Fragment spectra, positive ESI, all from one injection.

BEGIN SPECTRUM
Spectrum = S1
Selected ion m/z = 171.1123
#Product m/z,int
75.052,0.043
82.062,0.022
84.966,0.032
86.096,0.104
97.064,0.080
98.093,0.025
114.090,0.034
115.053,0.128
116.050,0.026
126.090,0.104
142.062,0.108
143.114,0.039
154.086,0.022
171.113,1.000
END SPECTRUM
Ion formula C8H15N2O2+; adduct and structure open. This scan alone may not settle the call. Retention time: 1.0 min.

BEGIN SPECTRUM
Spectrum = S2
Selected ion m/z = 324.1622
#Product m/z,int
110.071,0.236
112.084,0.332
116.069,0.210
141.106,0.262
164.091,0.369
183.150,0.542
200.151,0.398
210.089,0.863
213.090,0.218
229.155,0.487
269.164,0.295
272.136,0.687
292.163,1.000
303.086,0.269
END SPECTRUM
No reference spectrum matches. No formula scored well. By mass alone: 116.069 C5H10NO2+. Retention time: 1.0 min.

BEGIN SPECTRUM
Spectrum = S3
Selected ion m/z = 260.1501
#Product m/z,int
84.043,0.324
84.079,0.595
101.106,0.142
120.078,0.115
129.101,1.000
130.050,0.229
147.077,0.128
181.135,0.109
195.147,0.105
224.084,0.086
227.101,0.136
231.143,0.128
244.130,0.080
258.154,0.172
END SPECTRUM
Best ion formula, uncertain: C12H22NO5+. The call may need more than this one scan. Retention time: 1.0 min.

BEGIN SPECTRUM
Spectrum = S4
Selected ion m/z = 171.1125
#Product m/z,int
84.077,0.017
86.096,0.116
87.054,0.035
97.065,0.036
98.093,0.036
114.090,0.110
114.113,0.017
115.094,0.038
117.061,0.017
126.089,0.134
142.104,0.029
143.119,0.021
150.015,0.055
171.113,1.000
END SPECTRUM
Ion formula C8H15N2O2+; adduct and structure open. This scan alone may not settle the call. Retention time: 1.1 min.

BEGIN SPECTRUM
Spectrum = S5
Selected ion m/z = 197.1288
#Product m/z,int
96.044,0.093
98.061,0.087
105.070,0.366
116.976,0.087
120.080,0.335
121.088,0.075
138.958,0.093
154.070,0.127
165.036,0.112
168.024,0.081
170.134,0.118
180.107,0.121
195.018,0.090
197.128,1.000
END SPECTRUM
Best ion formula, uncertain: C10H17N2O2+. May be an in-source fragment. Retention time: 1.2 min.

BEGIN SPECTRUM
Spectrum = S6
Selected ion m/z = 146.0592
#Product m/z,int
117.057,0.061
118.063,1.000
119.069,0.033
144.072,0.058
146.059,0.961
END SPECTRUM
Ion formula C9H8NO+; adduct and structure open. This scan alone may not settle the call. Retention time: 0.9 min.

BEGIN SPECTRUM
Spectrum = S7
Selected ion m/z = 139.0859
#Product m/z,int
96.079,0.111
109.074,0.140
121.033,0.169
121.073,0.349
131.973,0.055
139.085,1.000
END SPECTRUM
Best ion formula, uncertain: C7H11N2O+. Retention time: 1.1 min.

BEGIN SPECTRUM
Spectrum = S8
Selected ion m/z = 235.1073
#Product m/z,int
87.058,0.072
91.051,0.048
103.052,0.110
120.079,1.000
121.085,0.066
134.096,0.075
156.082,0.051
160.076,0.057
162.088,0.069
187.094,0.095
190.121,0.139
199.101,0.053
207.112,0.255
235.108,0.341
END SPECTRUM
Tentatively CYCLO(-PHE-SER), O=C1NC(Cc2ccccc2)C(=O)NC1CO or a related isomer (C12H14N2O3, [M+H]+). Class: Carboxylic acids and derivatives. Estimated probability 0.62. Retention time: 1.1 min.
Structure candidates for C12H14N2O3 [M+H]+, most likely first: CYCLO(-PHE-SER), O=C1NC(Cc2ccccc2)C(=O)NC1CO (0.62); not listed (0.38)
Assigned peaks: 235.108: C12H15N2O3+ precursor; 207.112: C11H15N2O2+ loss of CO; 160.076: C10H10NO+ loss of C2H5NO2; 156.082: C11H10N+ loss of CH5NO3; 134.096: C9H12N+ loss of C3H3NO3; 120.079: C8H10N+ loss of C4H5NO3; 91.051: C2H7N2O2+ loss of C10H8O

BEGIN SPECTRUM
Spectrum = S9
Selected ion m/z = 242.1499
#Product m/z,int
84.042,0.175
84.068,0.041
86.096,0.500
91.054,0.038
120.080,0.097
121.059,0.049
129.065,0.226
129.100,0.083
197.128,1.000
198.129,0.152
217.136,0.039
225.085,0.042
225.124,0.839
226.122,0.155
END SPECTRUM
Tentatively CC(C)CC1NC(=O)C(CCC(N)=O)NC1=O or a related isomer (C11H19N3O3, [M+H]+). Class: Carboxylic acids and derivatives. Estimated probability 0.60. Retention time: 1.1 min.
Structure candidates for C11H19N3O3 [M+H]+, most likely first: CC(C)CC1NC(=O)C(CCC(N)=O)NC1=O (0.60); 3-(5-butan-2-yl-3,6-dioxopiperazin-2-yl)propanamide, CCC(C)C1NC(=O)C(CCC(N)=O)NC1=O (in silico) (0.03); not listed (0.37)
Assigned peaks: 225.124: C11H17N2O3+ loss of NH3; 197.128: C10H17N2O2+ loss of CH3NO; 129.100: C6H13N2O+ loss of C5H7NO2; 129.065: C5H9N2O2+ loss of C6H11NO; 121.059: C3H9N2O3+ loss of C8H11N; 120.080: C8H10N+ loss of C3H10N2O3; 86.096: C5H12N+ loss of C6H8N2O3

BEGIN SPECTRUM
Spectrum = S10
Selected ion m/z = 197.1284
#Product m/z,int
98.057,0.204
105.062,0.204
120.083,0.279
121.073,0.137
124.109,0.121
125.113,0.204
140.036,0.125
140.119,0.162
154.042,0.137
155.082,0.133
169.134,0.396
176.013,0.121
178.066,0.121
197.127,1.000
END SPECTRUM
Best ion formula, uncertain: C10H17N2O2+. This scan alone may not settle the call. Retention time: 1.1 min.

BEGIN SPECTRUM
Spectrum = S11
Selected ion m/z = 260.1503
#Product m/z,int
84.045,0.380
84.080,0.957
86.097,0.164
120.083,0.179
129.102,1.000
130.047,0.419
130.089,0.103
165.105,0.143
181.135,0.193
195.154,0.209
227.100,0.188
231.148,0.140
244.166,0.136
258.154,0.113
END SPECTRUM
Best ion formula, uncertain: C13H18N5O+. The call may need more than this one scan. Estimated probability 0.74. Retention time: 1.0 min.
Structure candidates for C13H17N5O [M+H]+, most likely first: 1,N6-Hydroxy-epoxyoctenal-adenine, CCCCCC(O)c1cnc2c3[nH]cnc3ncn12 (0.44); not listed (0.56)
Assigned peaks: 129.102: C6H13N2O+ loss of C7H5N3; 86.097: C5H12N+ loss of C8H6N4O; 84.080: C5H10N+ loss of C8H8N4O; 84.045: C4H6NO+ loss of C9H12N4

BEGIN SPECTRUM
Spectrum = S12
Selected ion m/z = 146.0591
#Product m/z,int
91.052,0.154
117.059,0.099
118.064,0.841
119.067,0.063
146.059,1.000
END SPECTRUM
Ion formula C9H8NO+; adduct and structure open. This scan alone may not settle the call. Estimated probability 0.94. Retention time: 0.9 min.
Assigned peaks: 146.059: C9H8NO+ precursor; 118.064: C8H8N+ loss of CO

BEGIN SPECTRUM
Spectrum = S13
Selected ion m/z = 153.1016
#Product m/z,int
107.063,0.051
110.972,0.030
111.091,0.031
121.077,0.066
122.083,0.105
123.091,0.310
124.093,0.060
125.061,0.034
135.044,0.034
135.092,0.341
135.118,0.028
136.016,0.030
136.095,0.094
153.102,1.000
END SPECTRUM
Likely formula C8H12N2O ([M+H]+, ion C8H13N2O+). Class: Diazines. This scan alone may not settle the call. Estimated probability 0.93. Retention time: 1.2 min.
Structure candidates for C8H12N2O [M+H]+, most likely first: 2-(3,6-dimethylpyrazin-2-yl)ethanol, Cc1cnc(C)c(CCO)n1 (0.18); Cc1cnc(CCO)c(C)n1 (in silico) (0.05); 2-(5,6-dimethylpyrazin-2-yl)ethanol, Cc1ncc(CCO)nc1C (0.03); not listed (0.74)
Assigned peaks: 153.102: C8H13N2O+ precursor; 135.092: C8H11N2+ loss of H2O; 123.091: C7H11N2+ loss of CH2O; 121.077: C7H9N2+ loss of CH4O; 111.091: C6H11N2+ loss of C2H2O

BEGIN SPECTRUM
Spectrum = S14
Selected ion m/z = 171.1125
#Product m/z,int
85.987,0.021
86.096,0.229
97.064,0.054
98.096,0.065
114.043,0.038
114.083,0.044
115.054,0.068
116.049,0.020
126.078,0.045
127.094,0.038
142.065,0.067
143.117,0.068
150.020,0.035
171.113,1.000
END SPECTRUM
Likely formula C8H14N2O2 ([M+H]+, ion C8H15N2O2+). Estimated probability 0.83. Retention time: 1.0 min.
Structure candidates for C8H14N2O2 [M+H]+, most likely first: 3-(2-methylpropyl)piperazine-2,5-dione, CC(C)CC1NC(=O)CNC1=O (0.09); 3-butylpiperazine-2,5-dione, CCCCC1NC(=O)CNC1=O (0.04); 5-butan-2-yl-3-methylimidazolidine-2,4-dione, CCC(C)C1NC(=O)N(C)C1=O (0.04); not listed (0.83)
Assigned peaks: 171.113: C8H15N2O2+ precursor; 143.117: C7H15N2O+ loss of CO; 98.096: C6H12N+ loss of C2H3NO2; 97.064: C6H9O+ loss of C2H6N2O; 86.096: C5H12N+ loss of C3H3NO2

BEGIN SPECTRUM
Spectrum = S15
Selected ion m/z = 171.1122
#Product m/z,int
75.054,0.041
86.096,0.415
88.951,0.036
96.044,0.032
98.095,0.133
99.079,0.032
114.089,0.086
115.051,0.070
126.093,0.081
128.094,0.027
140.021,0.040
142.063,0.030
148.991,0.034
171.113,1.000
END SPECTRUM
Likely formula C8H14N2O2 ([M+H]+, ion C8H15N2O2+). Class: Carboxylic acids and derivatives. Estimated probability 0.79. Retention time: 1.0 min.
Structure candidates, most likely first: Gly-Ile, CCC(C)C(NC(=O)CN)C(=O)O as [M+H-H2O]+ (0.14); 3-(2-methylpropyl)piperazine-2,5-dione, CC(C)CC1NC(=O)CNC1=O as [M+H]+ (0.05); 3-butylpiperazine-2,5-dione, CCCCC1NC(=O)CNC1=O as [M+H]+ (0.04); not listed (0.77)
Assigned peaks: 171.113: C8H15N2O2+ precursor; 126.093: C7H12NO+ loss of CH3NO; 115.051: C4H7N2O2+ loss of C4H8; 99.079: C6H11O+ loss of C2H4N2O; 98.095: C6H12N+ loss of C2H3NO2; 96.044: C5H6NO+ loss of C3H9NO; 86.096: C5H12N+ loss of C3H3NO2; 75.054: C2H7N2O+ loss of C6H8O

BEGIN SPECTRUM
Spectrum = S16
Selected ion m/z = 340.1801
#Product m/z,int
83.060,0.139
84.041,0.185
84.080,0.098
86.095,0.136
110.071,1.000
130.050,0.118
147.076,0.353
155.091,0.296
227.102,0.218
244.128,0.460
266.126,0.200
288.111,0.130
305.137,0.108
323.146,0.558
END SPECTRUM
Tentatively Alogliptin, Cn1c(=O)cc(N2CCCC(N)C2)n(Cc2ccccc2C#N)c1=O or a related isomer (C18H21N5O2, [M+H]+). This scan alone may not settle the call. Estimated probability 0.64. Retention time: 1.0 min.
Structure candidates for C18H21N5O2 [M+H]+, most likely first: Alogliptin, Cn1c(=O)cc(N2CCCC(N)C2)n(Cc2ccccc2C#N)c1=O (0.38); not listed (0.62)
Assigned peaks: 323.146: C18H19N4O2+ loss of NH3; 305.137: C18H17N4O+ loss of H2O + NH3; 266.126: C16H16N3O+ loss of C2H6N2O; 155.091: C6H11N4O+ loss of C12H11NO; 110.071: C5H8N3+; 86.095: C5H12N+; 84.080: C5H10N+; 83.060: C4H7N2+

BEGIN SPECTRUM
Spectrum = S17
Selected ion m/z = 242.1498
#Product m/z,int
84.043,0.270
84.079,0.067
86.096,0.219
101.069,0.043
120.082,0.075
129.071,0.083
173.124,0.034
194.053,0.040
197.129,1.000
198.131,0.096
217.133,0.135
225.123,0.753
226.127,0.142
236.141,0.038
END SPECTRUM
Tentatively CC(C)CC1NC(=O)C(CCC(N)=O)NC1=O or a related isomer (C11H19N3O3, [M+H]+). Estimated probability 0.66. Retention time: 1.1 min.
Structure candidates for C11H19N3O3 [M+H]+, most likely first: CC(C)CC1NC(=O)C(CCC(N)=O)NC1=O (0.66); 3-(5-butan-2-yl-3,6-dioxopiperazin-2-yl)propanamide, CCC(C)C1NC(=O)C(CCC(N)=O)NC1=O (in silico) (0.03); not listed (0.31)
Assigned peaks: 225.123: C11H17N2O3+ loss of NH3; 197.129: C10H17N2O2+ loss of CH3NO; 101.069: C4H9N2O+ loss of C7H11NO2; 86.096: C5H12N+ loss of C6H8N2O3; 84.043: C4H6NO+ loss of C7H14N2O2

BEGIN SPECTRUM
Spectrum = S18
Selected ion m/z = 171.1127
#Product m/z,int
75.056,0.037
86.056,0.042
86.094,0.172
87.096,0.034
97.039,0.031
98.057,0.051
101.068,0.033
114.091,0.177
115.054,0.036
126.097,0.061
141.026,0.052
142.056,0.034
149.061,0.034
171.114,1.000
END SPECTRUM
Likely formula C8H14N2O2 ([M+H]+, ion C8H15N2O2+). Retention time: 1.0 min.

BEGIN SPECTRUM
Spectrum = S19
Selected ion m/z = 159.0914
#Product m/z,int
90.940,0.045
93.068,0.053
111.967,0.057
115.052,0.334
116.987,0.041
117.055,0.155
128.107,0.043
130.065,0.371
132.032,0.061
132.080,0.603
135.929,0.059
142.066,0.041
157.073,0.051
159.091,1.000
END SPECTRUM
Ion formula C10H11N2+; adduct and structure open. This scan alone may not settle the call. Estimated probability 0.98. Retention time: 1.0 min.
Structure candidates, most likely first: 1,2,3,4-tetrahydropyrrolo[2,3-b]indole, c1ccc2c3c([nH]c2c1)NCC3 as [M+H]+ (0.17); 2-amino-1-(1H-indol-3-yl)ethanol, NCC(O)c1c[nH]c2ccccc12 as [M+H-H2O]+ (0.03); not listed (0.80)
Assigned peaks: 159.091: C10H11N2+ precursor; 142.066: C10H8N+ loss of NH3; 132.080: C9H10N+ loss of HCN; 130.065: C9H8N+ loss of CH3N

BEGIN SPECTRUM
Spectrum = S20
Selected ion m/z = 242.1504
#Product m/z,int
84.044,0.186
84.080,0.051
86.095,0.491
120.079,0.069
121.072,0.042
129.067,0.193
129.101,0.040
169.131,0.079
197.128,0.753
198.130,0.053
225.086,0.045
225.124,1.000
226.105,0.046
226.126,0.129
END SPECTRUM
Tentatively CC(C)CC1NC(=O)C(CCC(N)=O)NC1=O or a related isomer (C11H19N3O3, [M+H]+). Estimated probability 0.61. Retention time: 1.1 min.
Structure candidates for C11H19N3O3 [M+H]+, most likely first: CC(C)CC1NC(=O)C(CCC(N)=O)NC1=O (0.61); 3-(5-butan-2-yl-3,6-dioxopiperazin-2-yl)propanamide, CCC(C)C1NC(=O)C(CCC(N)=O)NC1=O (in silico) (0.03); not listed (0.36)
Assigned peaks: 225.124: C11H17N2O3+ loss of NH3; 197.128: C10H17N2O2+ loss of CH3NO; 169.131: C9H17N2O+ loss of C2H3NO2; 129.067: C5H9N2O2+ loss of C6H11NO; 120.079: C8H10N+ loss of C3H10N2O3; 86.095: C5H12N+ loss of C6H8N2O3; 84.080: C5H10N+ loss of C6H10N2O3; 84.044: C4H6NO+ loss of C7H14N2O2

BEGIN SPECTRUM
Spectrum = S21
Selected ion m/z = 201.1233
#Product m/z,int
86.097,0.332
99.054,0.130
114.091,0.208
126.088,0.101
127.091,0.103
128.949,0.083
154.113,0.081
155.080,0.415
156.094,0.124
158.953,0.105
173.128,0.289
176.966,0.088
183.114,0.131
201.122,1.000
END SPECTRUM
Best ion formula, uncertain: C9H17N2O3+. Estimated probability 0.84. Retention time: 1.1 min.
Structure candidates for C9H16N2O3 [M+H]+, most likely first: CC(C)CC1N=C(O)C(CO)N=C1O (0.19); Cyclo-(Ile-Ser), CCC(C)C1NC(=O)C(CO)NC1=O (0.06); not listed (0.75)
Assigned peaks: 201.122: C9H17N2O3+ precursor; 183.114: C9H15N2O2+ loss of H2O; 173.128: C8H17N2O2+ loss of CO; 155.080: C7H11N2O2+ loss of C2H6O; 114.091: C6H12NO+ loss of C3H5NO2; 99.054: C4H7N2O+ loss of C5H10O2; 86.097: C5H12N+ loss of C4H5NO3

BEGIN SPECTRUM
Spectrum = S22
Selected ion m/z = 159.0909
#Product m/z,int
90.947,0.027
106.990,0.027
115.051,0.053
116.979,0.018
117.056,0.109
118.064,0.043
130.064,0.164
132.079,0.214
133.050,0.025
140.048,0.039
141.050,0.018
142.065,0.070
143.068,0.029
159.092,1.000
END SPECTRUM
Ion formula C10H11N2+; adduct and structure open. This scan alone may not settle the call. Retention time: 0.9 min.

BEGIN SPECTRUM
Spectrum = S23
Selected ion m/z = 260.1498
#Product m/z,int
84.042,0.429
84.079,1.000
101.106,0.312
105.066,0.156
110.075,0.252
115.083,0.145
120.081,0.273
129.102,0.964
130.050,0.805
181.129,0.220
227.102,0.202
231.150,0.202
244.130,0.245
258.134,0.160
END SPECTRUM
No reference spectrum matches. No formula scored well. By mass alone: 101.106 C5H13N2+, 84.079 C5H10N+. Often a marker: 84.079 (lysine or pipecolate immonium); isomers are possible. Retention time: 1.0 min.

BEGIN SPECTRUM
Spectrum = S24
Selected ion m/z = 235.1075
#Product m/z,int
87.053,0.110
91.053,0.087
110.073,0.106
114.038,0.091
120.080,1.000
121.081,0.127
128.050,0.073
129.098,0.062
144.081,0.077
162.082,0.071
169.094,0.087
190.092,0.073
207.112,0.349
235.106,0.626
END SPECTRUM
Likely formula C12H14N2O3 ([M+H]+, ion C12H15N2O3+). Estimated probability 0.74. Retention time: 1.1 min.
Assigned peaks: 235.106: C12H15N2O3+ precursor; 207.112: C11H15N2O2+ loss of CO; 144.081: C10H10N+ loss of C2H5NO3; 128.050: C9H6N+ loss of C3H9NO3; 120.080: C8H10N+ loss of C4H5NO3; 91.053: C7H7+ loss of C5H8N2O3; 87.053: C3H7N2O+ loss of C9H8O2

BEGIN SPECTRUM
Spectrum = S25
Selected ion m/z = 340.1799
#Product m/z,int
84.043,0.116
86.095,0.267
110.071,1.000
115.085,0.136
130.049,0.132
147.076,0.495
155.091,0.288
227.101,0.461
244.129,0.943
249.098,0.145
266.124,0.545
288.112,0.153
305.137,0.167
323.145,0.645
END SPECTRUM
Likely Alogliptin, Cn1c(=O)cc(N2CCCC(N)C2)n(Cc2ccccc2C#N)c1=O or a close isomer (C18H21N5O2, [M+H]+). This scan alone may not settle the call. Estimated probability 0.72. Retention time: 1.0 min.
Structure candidates for C18H21N5O2 [M+H]+, most likely first: Alogliptin, Cn1c(=O)cc(N2CCCC(N)C2)n(Cc2ccccc2C#N)c1=O (0.44); not listed (0.56)
Assigned peaks: 305.137: C18H17N4O+ loss of H2O + NH3; 155.091: C6H11N4O+ loss of C12H11NO; 110.071: C5H8N3+; 86.095: C5H12N+

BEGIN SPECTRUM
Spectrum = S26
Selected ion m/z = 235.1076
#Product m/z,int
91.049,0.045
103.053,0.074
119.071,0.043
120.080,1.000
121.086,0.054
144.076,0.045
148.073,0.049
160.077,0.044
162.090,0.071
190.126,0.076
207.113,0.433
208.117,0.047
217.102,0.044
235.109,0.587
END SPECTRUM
Likely CYCLO(-PHE-SER), O=C1NC(Cc2ccccc2)C(=O)NC1CO or a close isomer (C12H14N2O3, [M+H]+). Estimated probability 0.71. Retention time: 1.1 min.
Structure candidates for C12H14N2O3 [M+H]+, most likely first: CYCLO(-PHE-SER), O=C1NC(Cc2ccccc2)C(=O)NC1CO (0.71); not listed (0.29)
Assigned peaks: 235.109: C12H15N2O3+ precursor; 207.113: C11H15N2O2+ loss of CO; 162.090: C10H12NO+ loss of C2H3NO2; 120.080: C8H10N+ loss of C4H5NO3; 119.071: C5H11O3+ loss of C7H4N2; 103.053: C8H7+ loss of C4H8N2O3; 91.049: C2H7N2O2+ loss of C10H8O

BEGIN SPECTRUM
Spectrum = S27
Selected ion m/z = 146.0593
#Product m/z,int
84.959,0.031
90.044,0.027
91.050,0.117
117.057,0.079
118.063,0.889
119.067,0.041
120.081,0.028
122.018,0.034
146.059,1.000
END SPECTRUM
Ion formula C9H8NO+; adduct and structure open. This scan alone may not settle the call. Estimated probability 0.98. Retention time: 0.9 min.
Assigned peaks: 146.059: C9H8NO+ precursor; 118.063: C8H8N+ loss of CO

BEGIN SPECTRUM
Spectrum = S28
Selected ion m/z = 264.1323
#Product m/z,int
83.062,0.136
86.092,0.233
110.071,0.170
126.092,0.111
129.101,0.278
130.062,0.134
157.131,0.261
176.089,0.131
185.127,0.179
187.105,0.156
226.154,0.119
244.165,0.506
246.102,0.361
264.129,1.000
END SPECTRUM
Ion formula C11H19N3NaO3+; adduct and structure open. Another ion of the same compound would help confirm this. Retention time: 1.2 min.

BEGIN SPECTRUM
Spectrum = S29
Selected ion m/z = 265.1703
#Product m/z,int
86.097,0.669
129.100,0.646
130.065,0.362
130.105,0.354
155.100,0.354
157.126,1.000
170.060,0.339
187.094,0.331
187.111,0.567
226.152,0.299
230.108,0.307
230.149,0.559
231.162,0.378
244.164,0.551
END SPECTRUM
Best ion formula, uncertain: C16H22N2Na+. Another ion of the same compound would help confirm this. Much of the strong signal is not assigned to this ion. Retention time: 1.1 min.

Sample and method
Study organism: Escherichia coli
Instrument: maXis 4G
Extract: solid-phase extraction, methanol eluate
Medium: tryptic soy broth
Material: culture supernatant
Dataset: AMG Bloom Attack
